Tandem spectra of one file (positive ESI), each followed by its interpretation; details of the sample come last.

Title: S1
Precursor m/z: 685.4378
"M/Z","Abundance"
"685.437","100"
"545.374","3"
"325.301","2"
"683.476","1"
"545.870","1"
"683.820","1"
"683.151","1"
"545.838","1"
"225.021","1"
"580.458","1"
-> Likely Tris(2,4-di-tert-butylphenyl)phosphate, CC(C)(C)c1ccc(OP(=O)(Oc2ccc(C(C)(C)C)cc2C(C)(C)C)Oc2ccc(C(C)(C)C)cc2C(C)(C)C)c(C(C)(C)C)c1 (C42H63O4P, [M+Na]+). Class: Organic phosphoric acids and derivatives. This ion alone may not settle the call. RT = 606 s

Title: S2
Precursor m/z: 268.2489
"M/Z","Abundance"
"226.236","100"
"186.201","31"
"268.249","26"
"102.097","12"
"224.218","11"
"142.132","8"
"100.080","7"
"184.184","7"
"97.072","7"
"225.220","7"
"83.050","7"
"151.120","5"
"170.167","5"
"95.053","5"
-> Mass differences fit C2H2O to 226.236. RT = 731 s

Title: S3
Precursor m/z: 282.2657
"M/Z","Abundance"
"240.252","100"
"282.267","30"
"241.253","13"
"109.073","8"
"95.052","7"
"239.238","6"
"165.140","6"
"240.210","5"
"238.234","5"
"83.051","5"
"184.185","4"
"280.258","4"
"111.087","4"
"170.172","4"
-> Mass differences fit C2H2O to 240.252. Fragments with one fitting formula: 165.140 C10H17N2+. RT = 731 s

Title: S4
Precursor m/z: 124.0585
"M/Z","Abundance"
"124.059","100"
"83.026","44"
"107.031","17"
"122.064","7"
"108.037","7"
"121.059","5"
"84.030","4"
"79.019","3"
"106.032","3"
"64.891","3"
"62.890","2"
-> Mass differences fit NH3 to 107.031. RT = 734 s

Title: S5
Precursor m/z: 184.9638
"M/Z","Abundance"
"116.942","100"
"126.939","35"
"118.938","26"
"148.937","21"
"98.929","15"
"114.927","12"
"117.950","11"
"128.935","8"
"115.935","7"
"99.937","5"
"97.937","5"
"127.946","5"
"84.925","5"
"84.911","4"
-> Reads as inorganic or metal-containing ion. RT = 739 s

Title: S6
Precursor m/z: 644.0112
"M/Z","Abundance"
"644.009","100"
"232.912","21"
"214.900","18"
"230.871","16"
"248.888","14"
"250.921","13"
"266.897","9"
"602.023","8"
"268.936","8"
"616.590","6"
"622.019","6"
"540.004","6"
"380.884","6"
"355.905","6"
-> Reads as inorganic or metal-containing ion. A better scan would help confirm this. RT = 745 s

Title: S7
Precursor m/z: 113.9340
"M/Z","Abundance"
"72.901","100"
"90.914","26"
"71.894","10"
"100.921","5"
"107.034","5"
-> Reads as inorganic or metal-containing ion. RT = 749 s

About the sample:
Species: Rivulariaceae (cyanobacteria)
Acquired on: maXis
Study design: Extracts and solid-phase extraction (SPE) fractions of cyanobacteria (Rivulariaceae) were analysed by LC-MS/MS for molecular networking. The runs include crude extracts, SPE fractions, methanol blanks and QC samples; no treatment comparison is designed.
Method: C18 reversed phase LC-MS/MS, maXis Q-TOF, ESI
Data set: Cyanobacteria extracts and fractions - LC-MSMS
